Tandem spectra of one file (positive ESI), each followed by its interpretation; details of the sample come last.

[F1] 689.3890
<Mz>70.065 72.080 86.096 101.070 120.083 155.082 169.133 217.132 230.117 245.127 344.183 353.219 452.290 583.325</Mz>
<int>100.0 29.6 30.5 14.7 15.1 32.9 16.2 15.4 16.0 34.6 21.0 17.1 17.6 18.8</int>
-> Low-mass fragments fit 155.082 C7H11N2O2+, 72.080 C4H10N+, 70.065 C4H8N+. Eluted at 639 s.

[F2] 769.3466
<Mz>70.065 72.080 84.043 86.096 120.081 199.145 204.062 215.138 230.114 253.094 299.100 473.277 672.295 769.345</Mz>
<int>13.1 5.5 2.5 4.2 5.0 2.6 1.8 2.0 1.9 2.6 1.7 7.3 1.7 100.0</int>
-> Low-mass fragments fit 120.081 C8H10N+, 86.096 C5H12N+, 70.065 C4H8N+. Eluted at 639 s.

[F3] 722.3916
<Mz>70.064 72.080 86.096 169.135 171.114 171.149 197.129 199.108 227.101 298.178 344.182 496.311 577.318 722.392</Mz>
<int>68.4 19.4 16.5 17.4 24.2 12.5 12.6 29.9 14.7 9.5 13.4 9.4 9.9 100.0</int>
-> Unknown. Eluted at 639 s.

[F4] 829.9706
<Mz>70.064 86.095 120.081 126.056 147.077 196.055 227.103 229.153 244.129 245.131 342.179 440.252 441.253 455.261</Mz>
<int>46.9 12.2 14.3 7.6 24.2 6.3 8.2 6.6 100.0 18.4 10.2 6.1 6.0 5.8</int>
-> Low-mass fragments fit 147.077 C5H11N2O3+, 120.081 C8H10N+. Eluted at 639 s.

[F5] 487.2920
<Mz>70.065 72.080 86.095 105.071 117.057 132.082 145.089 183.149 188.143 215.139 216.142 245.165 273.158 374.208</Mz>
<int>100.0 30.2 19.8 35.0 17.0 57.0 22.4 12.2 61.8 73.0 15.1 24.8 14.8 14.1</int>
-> Low-mass fragments fit 105.071 C8H9+, 70.065 C4H8N+. Eluted at 639 s.

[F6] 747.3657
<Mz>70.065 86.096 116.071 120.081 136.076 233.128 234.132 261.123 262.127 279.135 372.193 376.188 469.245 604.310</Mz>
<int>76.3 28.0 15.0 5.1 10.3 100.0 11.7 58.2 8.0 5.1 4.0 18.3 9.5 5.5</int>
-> Low-mass fragments fit 136.076 C8H10NO+, 120.081 C8H10N+, 116.071 C5H10NO2+, 86.096 C5H12N+, 70.065 C4H8N+. Eluted at 640 s.

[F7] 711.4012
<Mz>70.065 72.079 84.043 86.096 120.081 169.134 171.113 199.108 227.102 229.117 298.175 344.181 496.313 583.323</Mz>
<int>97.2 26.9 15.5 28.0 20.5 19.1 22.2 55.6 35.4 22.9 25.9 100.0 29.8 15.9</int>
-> Low-mass fragments fit 171.113 C8H15N2O2+, 169.134 C9H17N2O+, 120.081 C8H10N+, 86.096 C5H12N+, 70.065 C4H8N+. Eluted at 640 s.

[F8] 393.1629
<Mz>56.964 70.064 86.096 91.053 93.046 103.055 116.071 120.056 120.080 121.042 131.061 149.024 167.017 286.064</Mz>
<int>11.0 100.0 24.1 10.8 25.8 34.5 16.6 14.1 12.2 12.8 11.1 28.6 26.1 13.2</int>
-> Low-mass fragments fit 131.061 C8H7N2+, 120.080 C8H10N+, 116.071 C5H10NO2+, 103.055 C8H7+, 93.046 C5H5N2+, 86.096 C5H12N+, 70.064 C4H8N+. Eluted at 640 s.

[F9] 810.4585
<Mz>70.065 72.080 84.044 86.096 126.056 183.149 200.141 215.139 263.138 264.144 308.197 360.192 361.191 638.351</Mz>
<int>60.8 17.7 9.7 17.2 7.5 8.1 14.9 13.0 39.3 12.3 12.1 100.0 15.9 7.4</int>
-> Low-mass fragments fit 126.056 C6H8NO2+, 86.096 C5H12N+, 84.044 C4H6NO+, 70.065 C4H8N+. Eluted at 641 s.

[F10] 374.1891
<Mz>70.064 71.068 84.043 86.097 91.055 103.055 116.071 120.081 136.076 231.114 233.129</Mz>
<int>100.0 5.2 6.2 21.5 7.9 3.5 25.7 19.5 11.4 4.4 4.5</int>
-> Low-mass fragments fit 120.081 C8H10N+, 116.071 C5H10NO2+, 91.055 C7H7+, 86.097 C5H12N+. Eluted at 641 s.

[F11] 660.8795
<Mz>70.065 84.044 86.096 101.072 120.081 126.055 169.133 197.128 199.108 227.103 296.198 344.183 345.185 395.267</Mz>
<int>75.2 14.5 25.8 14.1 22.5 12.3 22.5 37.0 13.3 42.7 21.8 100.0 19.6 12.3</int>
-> Low-mass fragments fit 126.055 C6H8NO2+, 120.081 C8H10N+, 101.072 C4H9N2O+, 86.096 C5H12N+, 84.044 C4H6NO+, 70.065 C4H8N+. Eluted at 642 s.

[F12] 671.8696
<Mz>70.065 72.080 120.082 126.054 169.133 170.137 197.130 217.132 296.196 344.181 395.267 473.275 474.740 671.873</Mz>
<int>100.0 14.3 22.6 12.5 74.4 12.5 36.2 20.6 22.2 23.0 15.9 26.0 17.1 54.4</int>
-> Low-mass fragments fit 72.080 C4H10N+, 70.065 C4H8N+. Eluted at 642 s.

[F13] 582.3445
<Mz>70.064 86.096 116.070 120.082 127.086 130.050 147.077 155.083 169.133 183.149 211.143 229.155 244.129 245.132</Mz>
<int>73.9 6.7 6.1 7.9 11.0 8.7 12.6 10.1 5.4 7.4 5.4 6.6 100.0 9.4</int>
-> Low-mass fragments fit 147.077 C5H11N2O3+, 130.050 C5H8NO3+, 116.070 C5H10NO2+. Eluted at 642 s.

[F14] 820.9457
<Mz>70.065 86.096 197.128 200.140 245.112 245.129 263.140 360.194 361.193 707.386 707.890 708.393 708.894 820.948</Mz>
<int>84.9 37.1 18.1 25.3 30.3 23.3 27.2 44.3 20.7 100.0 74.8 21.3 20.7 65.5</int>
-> Low-mass fragments fit 86.096 C5H12N+, 70.065 C4H8N+. Eluted at 642 s.

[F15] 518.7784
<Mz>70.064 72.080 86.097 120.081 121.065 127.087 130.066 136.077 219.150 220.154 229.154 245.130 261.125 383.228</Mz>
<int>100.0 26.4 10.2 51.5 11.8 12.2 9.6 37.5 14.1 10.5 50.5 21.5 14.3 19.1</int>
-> Low-mass fragments fit 127.087 C6H11N2O+, 121.065 C8H9O+, 120.081 C8H10N+, 86.097 C5H12N+, 72.080 C4H10N+. Eluted at 643 s.

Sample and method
Organism: Pseudomonas aeruginosa
Instrument: timsTOF Pro
Preparation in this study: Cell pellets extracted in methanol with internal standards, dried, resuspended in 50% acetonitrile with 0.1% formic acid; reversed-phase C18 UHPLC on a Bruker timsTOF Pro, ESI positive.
Sample: medium: LB medium; time: grown to OD600 about 2; material: bacterial cell pellet; strain: isolate ZG302383; method: reversed-phase C18 LC-MS, ESI positive, timsTOF Pro; extract: methanol
Dataset: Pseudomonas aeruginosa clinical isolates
